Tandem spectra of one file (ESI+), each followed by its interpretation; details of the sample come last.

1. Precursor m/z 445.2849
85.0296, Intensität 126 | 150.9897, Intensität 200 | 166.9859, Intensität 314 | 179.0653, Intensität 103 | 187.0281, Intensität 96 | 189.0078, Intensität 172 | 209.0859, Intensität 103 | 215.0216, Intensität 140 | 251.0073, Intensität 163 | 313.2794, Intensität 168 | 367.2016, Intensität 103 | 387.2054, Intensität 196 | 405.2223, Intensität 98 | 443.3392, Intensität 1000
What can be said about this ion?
By mass alone: 85.0296 C4H5O2+. Retention time: 10.6 min.

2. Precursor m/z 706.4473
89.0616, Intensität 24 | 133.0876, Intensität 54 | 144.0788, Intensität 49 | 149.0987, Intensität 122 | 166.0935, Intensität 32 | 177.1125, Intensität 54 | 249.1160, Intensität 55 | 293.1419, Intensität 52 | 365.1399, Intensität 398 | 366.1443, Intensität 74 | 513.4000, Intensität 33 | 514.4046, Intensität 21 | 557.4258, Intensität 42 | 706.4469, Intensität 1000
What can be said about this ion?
By mass alone: 89.0616 C4H9O2+. Ranked ion formulas (unconfirmed): C39H65NO8P+ (94% of fragment height). Retention time: 10.0 min.

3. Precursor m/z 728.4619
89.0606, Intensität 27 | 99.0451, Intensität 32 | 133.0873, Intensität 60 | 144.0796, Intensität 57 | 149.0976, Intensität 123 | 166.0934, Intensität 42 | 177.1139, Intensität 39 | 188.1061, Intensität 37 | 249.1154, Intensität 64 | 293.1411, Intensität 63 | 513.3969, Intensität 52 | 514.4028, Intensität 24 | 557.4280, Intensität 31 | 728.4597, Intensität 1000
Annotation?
By mass alone: 89.0606 C4H9O2+. Commonly read as 89.0606 (polyethylene glycol unit), though other structures fit. Retention time: 10.0 min.

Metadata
Sample origin: Homo sapiens
Instrument: maXis
Preparation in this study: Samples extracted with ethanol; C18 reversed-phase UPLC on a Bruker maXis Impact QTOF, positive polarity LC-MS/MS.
Sample metadata: clinical group: healthy late preterm infant; method: C18 RP-UPLC maXis Impact positive mode; material: feces
